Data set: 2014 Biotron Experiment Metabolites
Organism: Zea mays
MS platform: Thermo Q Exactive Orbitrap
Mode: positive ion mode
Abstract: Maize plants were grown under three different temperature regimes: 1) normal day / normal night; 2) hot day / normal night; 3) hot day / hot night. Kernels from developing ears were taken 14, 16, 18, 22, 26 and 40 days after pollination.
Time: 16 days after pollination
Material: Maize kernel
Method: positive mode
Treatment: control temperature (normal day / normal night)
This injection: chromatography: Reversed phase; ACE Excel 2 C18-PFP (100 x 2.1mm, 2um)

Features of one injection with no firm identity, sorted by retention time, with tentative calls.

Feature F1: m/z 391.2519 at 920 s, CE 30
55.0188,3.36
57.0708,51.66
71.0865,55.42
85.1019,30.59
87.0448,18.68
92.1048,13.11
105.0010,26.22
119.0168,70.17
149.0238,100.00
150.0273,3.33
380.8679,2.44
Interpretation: Fragments with one fitting formula: 87.0448 C4H7O2+, 85.1019 C6H13+, 71.0865 C5H11+, 57.0708 C4H9+. Formula: undetermined. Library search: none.

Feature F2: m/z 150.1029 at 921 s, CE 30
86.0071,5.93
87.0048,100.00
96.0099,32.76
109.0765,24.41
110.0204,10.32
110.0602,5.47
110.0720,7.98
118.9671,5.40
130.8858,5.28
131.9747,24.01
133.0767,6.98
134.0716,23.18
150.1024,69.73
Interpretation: Fragments with one fitting formula: 134.0716 C7H8N3+, 133.0767 C8H9N2+, 109.0765 C6H9N2+. Formula: undetermined. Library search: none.

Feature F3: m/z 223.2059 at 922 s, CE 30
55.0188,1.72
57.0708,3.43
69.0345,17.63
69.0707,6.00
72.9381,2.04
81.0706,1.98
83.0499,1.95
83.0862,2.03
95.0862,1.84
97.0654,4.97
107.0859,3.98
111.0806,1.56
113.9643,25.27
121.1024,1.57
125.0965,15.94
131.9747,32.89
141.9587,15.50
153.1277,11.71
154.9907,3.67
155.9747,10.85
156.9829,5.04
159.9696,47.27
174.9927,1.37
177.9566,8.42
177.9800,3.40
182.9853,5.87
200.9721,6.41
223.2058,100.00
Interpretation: Fragments with one fitting formula: 107.0859 C8H11+, 97.0654 C6H9O+, 69.0707 C5H9+, 69.0345 C4H5O+, 57.0708 C4H9+. Formula: undetermined. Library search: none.

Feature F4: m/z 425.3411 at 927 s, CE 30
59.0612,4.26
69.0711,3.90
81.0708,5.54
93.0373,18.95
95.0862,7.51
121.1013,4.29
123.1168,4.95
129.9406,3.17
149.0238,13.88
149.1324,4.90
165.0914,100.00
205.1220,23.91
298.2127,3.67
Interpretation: Fragments with one fitting formula: 95.0862 C7H11+, 81.0708 C6H9+. Formula: undetermined. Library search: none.

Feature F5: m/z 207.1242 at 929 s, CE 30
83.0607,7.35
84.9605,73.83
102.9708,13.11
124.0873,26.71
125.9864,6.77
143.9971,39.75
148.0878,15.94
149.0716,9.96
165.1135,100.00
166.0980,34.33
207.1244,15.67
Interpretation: Fragments with one fitting formula: 166.0980 C8H12N3O+, 124.0873 C6H10N3+, 83.0607 C4H7N2+. Formula: undetermined. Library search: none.

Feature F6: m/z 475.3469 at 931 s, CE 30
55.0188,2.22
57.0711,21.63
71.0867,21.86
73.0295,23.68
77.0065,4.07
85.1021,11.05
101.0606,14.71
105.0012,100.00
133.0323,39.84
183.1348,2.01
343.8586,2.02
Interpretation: Fragments with one fitting formula: 101.0606 C5H9O2+, 85.1021 C6H13+, 73.0295 C3H5O2+, 71.0867 C5H11+, 57.0711 C4H9+. Formula: undetermined. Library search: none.

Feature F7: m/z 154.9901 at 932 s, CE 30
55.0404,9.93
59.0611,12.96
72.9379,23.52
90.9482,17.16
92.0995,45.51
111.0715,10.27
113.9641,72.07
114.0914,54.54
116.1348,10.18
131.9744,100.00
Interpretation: Reads as iron adduct ion (FeC4H7N2O+).

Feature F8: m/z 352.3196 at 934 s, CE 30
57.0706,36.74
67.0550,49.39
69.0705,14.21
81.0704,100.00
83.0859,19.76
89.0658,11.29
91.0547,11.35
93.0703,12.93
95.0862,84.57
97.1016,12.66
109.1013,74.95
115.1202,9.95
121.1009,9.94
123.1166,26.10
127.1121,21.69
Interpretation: Fragments with one fitting formula: 123.1166 C9H15+, 121.1009 C9H13+, 109.1013 C8H13+, 97.1016 C7H13+, 95.0862 C7H11+, 93.0703 C7H9+, 91.0547 C7H7+, 83.0859 C6H11+, 81.0704 C6H9+, 69.0705 C5H9+, 67.0550 C5H7+, 57.0706 C4H9+. Formula: undetermined. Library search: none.

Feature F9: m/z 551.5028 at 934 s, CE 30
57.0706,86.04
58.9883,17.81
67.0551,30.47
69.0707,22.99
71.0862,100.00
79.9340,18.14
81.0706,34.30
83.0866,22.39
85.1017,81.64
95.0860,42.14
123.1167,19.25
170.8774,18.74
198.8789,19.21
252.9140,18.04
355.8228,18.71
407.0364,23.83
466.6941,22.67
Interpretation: Fragments with one fitting formula: 123.1167 C9H15+, 95.0860 C7H11+, 85.1017 C6H13+, 83.0866 C6H11+, 81.0706 C6H9+, 71.0862 C5H11+, 69.0707 C5H9+, 67.0551 C5H7+, 57.0706 C4H9+. Formula: undetermined. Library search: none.

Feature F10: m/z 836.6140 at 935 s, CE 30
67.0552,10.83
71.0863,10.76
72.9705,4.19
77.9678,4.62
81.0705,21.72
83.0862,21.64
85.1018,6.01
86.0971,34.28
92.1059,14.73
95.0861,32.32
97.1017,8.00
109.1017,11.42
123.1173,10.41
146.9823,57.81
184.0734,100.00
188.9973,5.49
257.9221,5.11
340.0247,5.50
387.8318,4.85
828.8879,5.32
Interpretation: Fragments with one fitting formula: 123.1173 C9H15+, 109.1017 C8H13+, 97.1017 C7H13+, 95.0861 C7H11+, 86.0971 C5H12N+, 85.1018 C6H13+, 83.0862 C6H11+, 81.0705 C6H9+, 71.0863 C5H11+, 67.0552 C5H7+. Formula: undetermined. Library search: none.

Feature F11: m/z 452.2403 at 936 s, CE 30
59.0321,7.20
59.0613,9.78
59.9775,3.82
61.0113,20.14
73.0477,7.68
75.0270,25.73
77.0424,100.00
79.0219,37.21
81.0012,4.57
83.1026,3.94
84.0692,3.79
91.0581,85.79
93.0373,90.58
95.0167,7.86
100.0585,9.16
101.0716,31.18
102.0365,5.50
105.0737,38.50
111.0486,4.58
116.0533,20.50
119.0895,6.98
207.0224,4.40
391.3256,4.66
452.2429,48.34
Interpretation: Fragments with one fitting formula: 101.0716 C4H9N2O+, 59.0613 C2H7N2+. Formula: undetermined. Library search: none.

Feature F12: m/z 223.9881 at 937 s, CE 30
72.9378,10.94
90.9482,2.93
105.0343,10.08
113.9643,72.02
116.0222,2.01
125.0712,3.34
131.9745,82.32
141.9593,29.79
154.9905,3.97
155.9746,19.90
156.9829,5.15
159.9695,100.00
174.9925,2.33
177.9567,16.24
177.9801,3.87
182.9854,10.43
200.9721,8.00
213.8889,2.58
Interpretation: Reads as inorganic or metal-containing ion. The spectrum may be mixed.

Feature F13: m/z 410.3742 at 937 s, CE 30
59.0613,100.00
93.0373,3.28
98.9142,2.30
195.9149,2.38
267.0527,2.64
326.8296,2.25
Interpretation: Fragments with one fitting formula: 59.0613 C2H7N2+. Formula: undetermined. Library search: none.

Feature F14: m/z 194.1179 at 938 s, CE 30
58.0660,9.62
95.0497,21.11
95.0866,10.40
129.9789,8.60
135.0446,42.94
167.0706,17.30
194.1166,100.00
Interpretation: Fragments with one fitting formula: 95.0866 C7H11+, 58.0660 C3H8N+. Formula: undetermined. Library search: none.

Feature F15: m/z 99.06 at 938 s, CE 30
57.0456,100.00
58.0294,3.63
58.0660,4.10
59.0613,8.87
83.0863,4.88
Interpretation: Formula: undetermined. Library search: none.
